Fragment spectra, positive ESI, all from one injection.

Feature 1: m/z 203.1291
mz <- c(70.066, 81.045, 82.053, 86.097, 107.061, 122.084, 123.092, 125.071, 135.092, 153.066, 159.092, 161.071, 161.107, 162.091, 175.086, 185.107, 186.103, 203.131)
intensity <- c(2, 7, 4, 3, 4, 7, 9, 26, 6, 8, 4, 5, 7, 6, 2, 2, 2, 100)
ann <- c("C4H8N+ (C7H7N3 lost)", "C4H5N2+ (C7H10N2 lost)", NA, "C5H12N+ (C6H3N3 lost)", "C6H7N2+ (C5H8N2 lost)", "C7H10N2+•", "C7H11N2+ (C4H4N2 lost)", NA, "C8H11N2+ (C3H4N2 lost)", NA, "C10H11N2+ (CH4N2 lost)", NA, "C10H13N2+ (CH2N2 lost)", "C8H10N4+•", NA, NA, "C11H12N3+ (NH3 lost)", "C11H15N4+ precursor")
Annotation: Tentative composition C11H15N4+. This scan alone may not settle the call. Elutes at 7.4 min.

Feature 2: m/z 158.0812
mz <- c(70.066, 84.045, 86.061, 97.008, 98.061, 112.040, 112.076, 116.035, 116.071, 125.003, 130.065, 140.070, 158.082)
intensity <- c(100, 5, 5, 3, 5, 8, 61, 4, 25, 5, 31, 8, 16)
ann <- c("C4H8N+ pyrrolinium (proline/pyrrolidine immonium)", "C4H6NO+ (C3H6O2 lost)", "C4H8NO+ (C3H4O2 lost)", NA, "C5H8NO+ (C2H4O2 lost)", "C5H6NO2+ (C2H6O lost)", "C6H10NO+ (CH2O2 lost)", "C4H6NO3+ (C3H6 lost)", "C5H10NO2+ (C2H2O lost)", NA, NA, "C7H10NO2+ (H2O lost)", "C7H12NO3+ precursor")
Annotation: [M+H]+ of C7H11NO3, probably N-acetylproline, CC(=O)N1CCCC1C(=O)O. Likely class: Carboxylic acids and derivatives. Elutes at 7.4 min.
Structure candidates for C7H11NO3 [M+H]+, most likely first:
  N-acetylproline, CC(=O)N1CCCC1C(=O)O (80%)
  something else (20%)

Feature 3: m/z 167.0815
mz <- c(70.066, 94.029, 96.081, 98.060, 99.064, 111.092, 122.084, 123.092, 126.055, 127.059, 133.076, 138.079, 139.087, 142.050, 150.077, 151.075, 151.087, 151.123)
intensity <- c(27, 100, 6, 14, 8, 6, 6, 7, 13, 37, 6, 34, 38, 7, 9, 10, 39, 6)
ann <- c("C4H8N+ (C4H3NO2 lost)", "C5H4NO+ (C3H7NO lost)", "C6H10N+ (C2HNO2 lost)", "C5H8NO+ (C3H3NO lost)", NA, "C6H11N2+ (C2O2 lost)", NA, "C7H11N2+ (CO2 lost)", "C6H8NO2+ (C2H3N lost)", NA, NA, "C7H10N2O+•", "C7H11N2O+ (CO lost)", NA, NA, NA, NA, NA)
Annotation: Likely formula C8H10N2O2 ([M+H]+, ion C8H11N2O2+). Elutes at 7.4 min.

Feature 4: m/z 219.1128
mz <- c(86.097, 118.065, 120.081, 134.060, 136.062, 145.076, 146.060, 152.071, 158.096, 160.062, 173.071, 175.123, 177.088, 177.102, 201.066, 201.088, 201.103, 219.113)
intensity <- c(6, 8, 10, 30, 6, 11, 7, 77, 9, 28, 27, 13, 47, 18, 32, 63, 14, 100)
ann <- c(NA, "C8H8N+ (C4H7NO2 lost)", "C8H10N+ (C4H5NO2 lost)", "C8H8NO+ (C4H7NO lost)", NA, "C9H9N2+ (C3H6O2 lost)", "C9H8NO+ (C3H7NO lost)", "C8H10NO2+ (C4H5N lost)", "C11H12N+ (CH3NO2 lost)", NA, "C10H9N2O+ (C2H6O lost)", "C11H15N2+ (CO2 lost)", NA, "C10H13N2O+ (C2H2O lost)", NA, NA, "C12H13N2O+ (H2O lost)", "C12H15N2O2+ precursor")
Annotation: Likely formula C12H14N2O2 ([M+H]+, ion C12H15N2O2+). Elutes at 7.4 min.

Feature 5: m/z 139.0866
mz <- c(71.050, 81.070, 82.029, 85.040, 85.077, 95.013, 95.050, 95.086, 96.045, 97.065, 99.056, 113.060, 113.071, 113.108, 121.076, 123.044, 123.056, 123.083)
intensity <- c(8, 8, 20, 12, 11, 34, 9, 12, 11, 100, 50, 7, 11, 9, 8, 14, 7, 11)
ann <- c("C4H7O+ (C3H4N2 lost)", "C6H9+ (CH2N2O lost)", "C4H4NO+ (C3H7N lost)", "C3H5N2O+ (C4H6 lost)", "C4H9N2+ (C3H2O lost)", NA, "C6H7O+ (CH4N2 lost)", NA, "C5H6NO+ (C2H5N lost)", "C6H9O+ (CH2N2 lost)", "C4H7N2O+ (C3H4 lost)", NA, "C5H9N2O+ (C2H2 lost)", NA, "C7H9N2+ (H2O lost)", NA, "C6H7N2O+ (CH4 lost)", NA)
Annotation: Tentative composition C7H11N2O+. Elutes at 7.5 min.

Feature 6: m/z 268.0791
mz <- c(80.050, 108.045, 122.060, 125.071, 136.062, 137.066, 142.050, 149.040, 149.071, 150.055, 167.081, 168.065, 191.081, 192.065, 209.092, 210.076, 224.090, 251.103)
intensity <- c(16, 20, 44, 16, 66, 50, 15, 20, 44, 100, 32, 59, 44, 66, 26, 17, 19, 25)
ann <- c("C5H6N+ (C5H9NaO6 lost)", "C6H6NO+ (C4H9NaO5 lost)", "C7H8NO+ (C3H7NaO5 lost)", NA, NA, NA, "C6H8NO3+ (C4H7NaO3 lost)", NA, NA, "C8H8NO2+ (C2H7NaO4 lost)", NA, "C8H10NO3+ (C2H5NaO3 lost)", NA, "C10H10NO3+ (H5NaO3 lost)", NA, "C10H12NO4+ (H3NaO2 lost)", "C9H15NNaO4+ (CO2 lost)", NA)
Annotation: Tentative composition C10H15NNaO6+. This ion alone may not settle the call. Elutes at 7.5 min.

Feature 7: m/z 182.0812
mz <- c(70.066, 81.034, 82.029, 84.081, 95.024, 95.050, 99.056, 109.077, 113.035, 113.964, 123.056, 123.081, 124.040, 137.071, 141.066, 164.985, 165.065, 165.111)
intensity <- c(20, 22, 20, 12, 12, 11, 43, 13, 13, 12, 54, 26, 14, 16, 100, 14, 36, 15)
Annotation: Tentative composition C9H12NO3+. Much of the strong signal is not assigned to this ion. Elutes at 7.3 min.

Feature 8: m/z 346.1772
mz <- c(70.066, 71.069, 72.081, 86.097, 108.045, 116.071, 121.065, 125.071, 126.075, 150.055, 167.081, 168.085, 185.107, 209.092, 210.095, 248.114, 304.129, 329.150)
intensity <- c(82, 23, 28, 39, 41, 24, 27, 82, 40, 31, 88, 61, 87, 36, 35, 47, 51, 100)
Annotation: Fragments with one fitting formula: 167.081 C8H11N2O2+, 125.071 C6H9N2O+, 121.065 C8H9O+, 116.071 C5H10NO2+, 108.045 C6H6NO+, 86.097 C5H12N+. Elutes at 7.5 min.

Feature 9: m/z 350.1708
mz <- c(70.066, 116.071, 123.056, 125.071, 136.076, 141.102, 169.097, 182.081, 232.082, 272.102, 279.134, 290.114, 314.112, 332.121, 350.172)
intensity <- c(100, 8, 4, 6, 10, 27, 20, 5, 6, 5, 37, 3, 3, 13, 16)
ann <- c("C4H8N+", "C5H10NO2+", NA, "C6H9N2O+", "C8H10NO+", "C7H13N2O+", "C8H13N2O2+ (C9H11NO3 lost)", "C9H12NO3+ (C8H12N2O2 lost)", NA, "C14H14N3O3+ (C3H10O2 lost)", "C14H19N2O4+ (C3H5NO lost)", NA, NA, NA, "C17H24N3O5+ precursor")
Annotation: Likely Ala-Pro-Tyr, CC(N)C(=O)N1CCCC1C(=O)NC(Cc1ccc(O)cc1)C(=O)O or a close isomer (C17H23N3O5, [M+H]+). Elutes at 7.3 min.
Structure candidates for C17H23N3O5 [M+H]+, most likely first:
  Ala-Pro-Tyr, CC(N)C(=O)N1CCCC1C(=O)NC(Cc1ccc(O)cc1)C(=O)O (72%)
  something else (28%)

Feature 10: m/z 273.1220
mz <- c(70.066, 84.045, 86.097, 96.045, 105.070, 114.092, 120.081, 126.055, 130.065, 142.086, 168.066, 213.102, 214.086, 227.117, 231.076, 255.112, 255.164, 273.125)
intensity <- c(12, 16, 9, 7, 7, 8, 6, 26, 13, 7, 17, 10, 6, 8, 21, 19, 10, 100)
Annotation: Losses from the precursor: H2O to 255.112, C3H6 to 231.076, CH2O2 to 227.117, C2H4O2 to 213.102. Fragments with one fitting formula: 168.066 C8H10NO3+, 142.086 C7H12NO2+, 130.065 C9H8N+, 126.055 C6H8NO2+, 120.081 C8H10N+, 114.092 C6H12NO+, 105.070 C8H9+, 96.045 C5H6NO+, 86.097 C5H12N+, 84.045 C4H6NO+. Elutes at 7.6 min.

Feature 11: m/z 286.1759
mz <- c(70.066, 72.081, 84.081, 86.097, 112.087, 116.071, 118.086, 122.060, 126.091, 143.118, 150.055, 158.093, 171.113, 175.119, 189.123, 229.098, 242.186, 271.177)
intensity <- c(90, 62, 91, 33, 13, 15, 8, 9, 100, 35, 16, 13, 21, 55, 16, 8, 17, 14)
ann <- c("C4H8N+", "C4H10N+", "C5H10N+", "C5H12N+", "C5H10N3+ (C8H14O4 lost)", "C5H10NO2+ (C8H14N2O2 lost)", "C5H12NO2+ (C8H12N2O2 lost)", "C7H8NO+ (C6H16N2O3 lost)", "C7H12NO+ (C6H12N2O3 lost)", "C7H15N2O+ (C6H9NO3 lost)", "C8H8NO2+ (C5H16N2O2 lost)", "C6H12N3O2+ (C7H12O2 lost)", "C8H15N2O2+ (C5H9NO2 lost)", NA, "C8H17N2O3+ (C5H7NO lost)", NA, "C12H24N3O2+ (CO2 lost)", NA)
Annotation: Tentative composition C13H24N3O4+. Likely class: Carboxylic acids and derivatives. Elutes at 7.4 min.

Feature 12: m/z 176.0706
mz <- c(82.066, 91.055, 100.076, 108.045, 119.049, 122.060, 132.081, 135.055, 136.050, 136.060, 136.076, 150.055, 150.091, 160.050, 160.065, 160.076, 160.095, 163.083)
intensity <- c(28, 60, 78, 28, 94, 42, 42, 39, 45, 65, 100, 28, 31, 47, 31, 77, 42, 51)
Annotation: The ion is C10H10NO2+. Elutes at 7.4 min.

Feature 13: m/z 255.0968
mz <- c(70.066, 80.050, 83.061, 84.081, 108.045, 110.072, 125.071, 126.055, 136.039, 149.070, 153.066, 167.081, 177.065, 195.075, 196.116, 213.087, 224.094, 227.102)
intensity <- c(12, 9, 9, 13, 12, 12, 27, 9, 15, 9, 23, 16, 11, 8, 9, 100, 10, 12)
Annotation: Losses from the precursor: CO to 227.102, C2H2O to 213.087. Fragments with one fitting formula: 167.081 C8H11N2O2+, 153.066 C7H9N2O2+, 126.055 C6H8NO2+, 125.071 C6H9N2O+, 110.072 C5H8N3+, 108.045 C6H6NO+, 84.081 C5H10N+, 83.061 C4H7N2+. Elutes at 7.5 min.

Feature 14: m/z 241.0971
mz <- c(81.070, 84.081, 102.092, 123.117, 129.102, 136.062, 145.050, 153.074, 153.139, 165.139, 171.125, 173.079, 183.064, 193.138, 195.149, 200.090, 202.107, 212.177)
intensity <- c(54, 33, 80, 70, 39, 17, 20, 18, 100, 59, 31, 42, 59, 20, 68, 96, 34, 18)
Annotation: Tentative composition C14H13N2O2+. This ion alone may not settle the call. Much of the strong signal is not assigned to this ion. Elutes at 7.6 min.

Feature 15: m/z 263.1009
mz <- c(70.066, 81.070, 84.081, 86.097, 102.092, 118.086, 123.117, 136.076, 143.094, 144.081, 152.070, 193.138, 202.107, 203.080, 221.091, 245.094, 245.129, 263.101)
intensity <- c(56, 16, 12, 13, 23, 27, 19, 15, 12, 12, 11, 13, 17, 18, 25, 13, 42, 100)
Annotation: Losses from the precursor: C2H2O to 221.091, C2H4O2 to 203.080. Fragments with one fitting formula: 152.070 C8H10NO2+, 144.081 C10H10N+, 136.076 C8H10NO+, 118.086 C5H12NO2+, 102.092 C5H12NO+, 86.097 C5H12N+, 84.081 C5H10N+, 81.070 C6H9+. Elutes at 7.6 min.

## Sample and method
Acquired on: Q Exactive
Sample metadata: run type: medium control; medium: YMS; extract: methanol
Title: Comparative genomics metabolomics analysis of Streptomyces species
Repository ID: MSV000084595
